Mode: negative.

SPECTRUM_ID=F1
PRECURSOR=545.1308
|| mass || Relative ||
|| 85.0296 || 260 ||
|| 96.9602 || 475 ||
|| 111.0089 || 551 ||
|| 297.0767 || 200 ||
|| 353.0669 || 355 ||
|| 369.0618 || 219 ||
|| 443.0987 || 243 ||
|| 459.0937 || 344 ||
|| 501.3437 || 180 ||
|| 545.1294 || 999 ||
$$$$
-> Best ion formula, uncertain: C26H25O13-. CE 27.5.
Peak assignments: 545.1294: C26H25O13- precursor | 459.0937: C22H19O11- (C4H6O2 lost) | 443.0987: C22H19O10- (C4H6O3 lost) | 369.0618: C19H13O8- (C7H12O5 lost) | 353.0669: C19H13O7- (C7H12O6 lost) | 297.0767: C17H13O5- | 111.0089: C5H3O3- | 85.0296: C4H5O2-

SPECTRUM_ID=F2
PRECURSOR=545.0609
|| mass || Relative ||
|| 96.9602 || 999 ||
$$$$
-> Reads as inorganic or metal-containing ion. CE 27.5.

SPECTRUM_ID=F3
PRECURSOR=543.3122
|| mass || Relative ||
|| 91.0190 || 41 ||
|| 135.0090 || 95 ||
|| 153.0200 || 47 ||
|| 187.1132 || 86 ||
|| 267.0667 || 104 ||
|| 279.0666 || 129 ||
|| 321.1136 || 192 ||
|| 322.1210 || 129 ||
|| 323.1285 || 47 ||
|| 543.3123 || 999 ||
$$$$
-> Ranked ion formulas (unconfirmed): C35H43O5- 0.81; C27H47N2O7S- 0.18. Top candidate: [M-H]- of C35H44O5. Assuming C35H43O5-: peaks explained: 323.1285 C20H19O4-, 321.1136 C20H17O4-, 279.0666 C17H11O4-, 267.0667 C16H11O4-, 187.1132 C13H15O-, 153.0200 C7H5O4-. CE 27.5.

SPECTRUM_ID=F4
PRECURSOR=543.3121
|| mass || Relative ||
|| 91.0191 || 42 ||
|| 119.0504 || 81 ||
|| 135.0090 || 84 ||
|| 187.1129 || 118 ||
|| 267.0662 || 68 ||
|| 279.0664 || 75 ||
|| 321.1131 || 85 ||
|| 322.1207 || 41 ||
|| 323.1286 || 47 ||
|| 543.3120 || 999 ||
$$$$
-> Ranked ion formulas (unconfirmed): C35H43O5- 0.84. Top candidate: [M-H]- of C35H44O5. Assuming C35H43O5-: fragments: 323.1286 C20H19O4-, 321.1131 C20H17O4-, 279.0664 C17H11O4-, 267.0662 C16H11O4-, 187.1129 C13H15O-, 119.0504 C8H7O-. CE 27.5.

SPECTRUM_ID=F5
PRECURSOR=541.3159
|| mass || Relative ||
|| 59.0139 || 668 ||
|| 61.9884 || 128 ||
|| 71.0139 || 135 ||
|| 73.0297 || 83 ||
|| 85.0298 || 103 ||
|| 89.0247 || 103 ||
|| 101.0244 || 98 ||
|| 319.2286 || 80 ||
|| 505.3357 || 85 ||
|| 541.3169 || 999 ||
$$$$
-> Small ions: 101.0244 C4H5O3-, 89.0247 C3H5O3-, 85.0298 C4H5O2-, 73.0297 C3H5O2-, 71.0139 C3H3O2-, 59.0139 C2H3O2-. Possible markers: 89.0247 (lactate). CE 27.5.

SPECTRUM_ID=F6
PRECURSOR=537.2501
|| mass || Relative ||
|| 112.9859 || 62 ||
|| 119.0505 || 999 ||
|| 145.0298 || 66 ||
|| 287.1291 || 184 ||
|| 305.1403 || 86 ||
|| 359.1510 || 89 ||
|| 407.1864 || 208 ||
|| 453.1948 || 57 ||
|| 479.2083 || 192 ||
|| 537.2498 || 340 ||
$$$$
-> Best ion formula, uncertain: C31H37O8-. CE 27.5.
Peak assignments: 537.2498: C31H37O8- precursor | 479.2083: C28H31O7- (C3H6O lost) | 407.1864: C25H27O5- (C6H10O3 lost) | 359.1510: C20H23O6- (C11H14O2 lost) | 305.1403: C17H21O5- | 287.1291: C17H19O4- | 145.0298: C9H5O2- | 119.0505: C8H7O-

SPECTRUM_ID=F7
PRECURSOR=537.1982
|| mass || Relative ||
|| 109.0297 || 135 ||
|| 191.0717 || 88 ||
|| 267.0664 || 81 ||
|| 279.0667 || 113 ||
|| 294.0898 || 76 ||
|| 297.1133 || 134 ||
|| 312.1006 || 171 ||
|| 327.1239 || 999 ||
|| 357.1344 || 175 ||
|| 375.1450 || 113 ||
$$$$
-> C26H33O12-; most likely C26H34O12 as [M-H]-. No structure assigned. Class: Lignan glycosides. CE 27.5.
Chance of each structure for C26H34O12 [M-H]-: COc1cc(C(O)C2COC(c3ccc(OC4OC(CO)C(O)C(O)C4O)c(OC)c3)C2CO)ccc1O (8%) | Olivil 4'-O-glucoside, COc1cc(C2OCC(O)(Cc3ccc(OC4OC(CO)C(O)C(O)C4O)c(OC)c3)C2CO)ccc1O (3%) | none of these (89%)
Peak assignments: 375.1450: C20H23O7- (C6H10O5 lost) | 357.1344: C20H21O6- (C6H12O6 lost) | 327.1239: C19H19O5- | 312.1006: C18H16O5-• | 297.1133: C18H17O4- | 279.0667: C17H11O4- | 267.0664: C16H11O4- | 191.0717: C11H11O3- | 109.0297: C6H5O2-

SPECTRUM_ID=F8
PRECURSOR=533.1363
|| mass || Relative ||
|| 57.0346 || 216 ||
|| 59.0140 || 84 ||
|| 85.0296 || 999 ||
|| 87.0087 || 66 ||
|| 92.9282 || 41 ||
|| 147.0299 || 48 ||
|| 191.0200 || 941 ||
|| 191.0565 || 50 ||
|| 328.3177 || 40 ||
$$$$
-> Best ion formula, uncertain: C18H29O18-. CE 27.5.
Peak assignments: 191.0565: C7H11O6- | 191.0200: C6H7O7- | 147.0299: C5H7O5- | 87.0087: C3H3O3- | 85.0296: C4H5O2- | 59.0140: C2H3O2- | 57.0346: C3H5O-

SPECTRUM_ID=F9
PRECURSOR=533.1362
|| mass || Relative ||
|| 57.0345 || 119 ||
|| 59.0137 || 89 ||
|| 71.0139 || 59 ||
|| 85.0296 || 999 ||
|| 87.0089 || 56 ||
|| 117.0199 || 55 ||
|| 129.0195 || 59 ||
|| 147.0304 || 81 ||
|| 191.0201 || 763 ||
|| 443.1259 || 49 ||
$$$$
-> Best ion formula, uncertain: C18H29O18-. CE 27.5.
Peak assignments: 191.0201: C6H7O7- | 147.0304: C5H7O5- | 129.0195: C5H5O4- | 117.0199: C4H5O4- | 87.0089: C3H3O3- | 85.0296: C4H5O2- | 71.0139: C3H3O2- | 59.0137: C2H3O2- | 57.0345: C3H5O-

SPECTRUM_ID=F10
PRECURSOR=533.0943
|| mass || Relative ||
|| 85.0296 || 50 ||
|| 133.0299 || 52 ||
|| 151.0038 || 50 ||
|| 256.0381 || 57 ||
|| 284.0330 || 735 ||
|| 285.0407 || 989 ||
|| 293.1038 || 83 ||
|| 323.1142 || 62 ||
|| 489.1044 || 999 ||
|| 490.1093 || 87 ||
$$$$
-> Tentatively UNII-Y21Y84KXUM, O=C(O)CC(=O)OCC1OC(Oc2c(-c3ccc(O)cc3)oc3cc(O)cc(O)c3c2=O)C(O)C(O)C1O or a related isomer (C24H22O14, [M-H]-). Class: Flavonoids. CE 27.5.
Chance of each structure for C24H22O14 [M-H]-: UNII-Y21Y84KXUM, O=C(O)CC(=O)OCC1OC(Oc2c(-c3ccc(O)cc3)oc3cc(O)cc(O)c3c2=O)C(O)C(O)C1O (35%) | O=C(O)CC(=O)OC1C(CO)OC(Oc2c(-c3ccc(O)cc3)oc3cc(O)cc(O)c3c2=O)C(O)C1O (8%) | O=C(O)CC(=O)OC1C(O)C(CO)OC(Oc2c(-c3ccc(O)cc3)oc3cc(O)cc(O)c3c2=O)C1O (7%) | none of these (50%)
Peak assignments: 489.1044: C23H21O12- (CO2 lost) | 285.0407: C15H9O6- | 284.0330: C15H8O6-• | 133.0299: C8H5O2- | 85.0296: C4H5O2-

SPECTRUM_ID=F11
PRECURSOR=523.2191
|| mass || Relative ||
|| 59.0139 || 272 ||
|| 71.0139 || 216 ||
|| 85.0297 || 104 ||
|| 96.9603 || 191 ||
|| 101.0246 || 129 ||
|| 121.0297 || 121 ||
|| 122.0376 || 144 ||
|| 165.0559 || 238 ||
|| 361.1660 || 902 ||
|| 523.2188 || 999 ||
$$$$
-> Tentatively Secoisolariciresinol monoglucoside, COc1cc(CC(CO)C(COC2OC(CO)C(O)C(O)C2O)Cc2ccc(O)c(OC)c2)ccc1O or a related isomer (C26H36O11, [M-H]-). Class: Lignan glycosides. CE 27.5.
Chance of each structure for C26H36O11 [M-H]-: Secoisolariciresinol monoglucoside, COc1cc(CC(CO)C(COC2OC(CO)C(O)C(O)C2O)Cc2ccc(O)c(OC)c2)ccc1O (56%) | none of these (44%)
Peak assignments: 523.2188: C26H35O11- precursor | 361.1660: C20H25O6- (C6H10O5 lost) | 165.0559: C9H9O3- | 122.0376: C7H6O2-• | 121.0297: C7H5O2- | 101.0246: C4H5O3- | 85.0297: C4H5O2- | 71.0139: C3H3O2- | 59.0139: C2H3O2-

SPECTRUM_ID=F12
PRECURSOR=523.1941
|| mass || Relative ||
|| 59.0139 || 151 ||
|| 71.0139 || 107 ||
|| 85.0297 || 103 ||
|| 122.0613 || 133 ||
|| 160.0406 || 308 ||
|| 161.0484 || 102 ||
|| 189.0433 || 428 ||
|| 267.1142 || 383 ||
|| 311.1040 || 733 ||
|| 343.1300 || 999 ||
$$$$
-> Precursor loses C6H12O6 to 343.1300. Small ions: 122.0613 C7H8NO-, 85.0297 C4H5O2-, 71.0139 C3H3O2-, 59.0139 C2H3O2-. CE 27.5.

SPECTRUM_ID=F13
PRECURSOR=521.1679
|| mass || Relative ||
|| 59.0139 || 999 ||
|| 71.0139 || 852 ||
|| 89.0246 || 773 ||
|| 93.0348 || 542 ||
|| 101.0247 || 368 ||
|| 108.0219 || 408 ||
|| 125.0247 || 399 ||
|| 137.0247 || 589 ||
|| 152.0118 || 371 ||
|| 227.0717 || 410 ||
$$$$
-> Ranked ion formulas (unconfirmed): C25H29O12- 0.50. Small ions: 125.0247 C6H5O3-, 101.0247 C4H5O3-, 93.0348 C6H5O-, 89.0246 C3H5O3-, 71.0139 C3H3O2-, 59.0139 C2H3O2-. Possible markers: 93.0348 (phenolate), 89.0246 (lactate). CE 27.5.

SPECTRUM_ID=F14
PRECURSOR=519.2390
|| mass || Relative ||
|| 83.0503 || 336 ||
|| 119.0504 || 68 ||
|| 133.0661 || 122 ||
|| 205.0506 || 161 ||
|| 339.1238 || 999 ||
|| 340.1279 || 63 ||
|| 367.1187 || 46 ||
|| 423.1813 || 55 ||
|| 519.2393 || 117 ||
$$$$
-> Ranked ion formulas (unconfirmed): C23H37ClFN4O6- 0.86; C23H39N2O9S- 0.13. Assuming C23H37ClFN4O6-: fragments: 367.1187 C13H21ClFN4O5-, 133.0661 C9H9O-, 119.0504 C8H7O-, 83.0503 C5H7O-. CE 27.5.

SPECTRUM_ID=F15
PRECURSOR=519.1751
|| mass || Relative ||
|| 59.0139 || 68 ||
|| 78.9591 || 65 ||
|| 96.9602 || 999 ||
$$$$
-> Ranked ion formulas (unconfirmed): C24H31N4O5S2- 0.08. Small ions: 59.0139 C2H3O2-. CE 27.5.

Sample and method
Source given for the study: Rhynchosia volubilis
MS platform: Q Exactive
Title: Reference metabolome of Rhynchosia volubilis, several tissues, redundant spectra removed
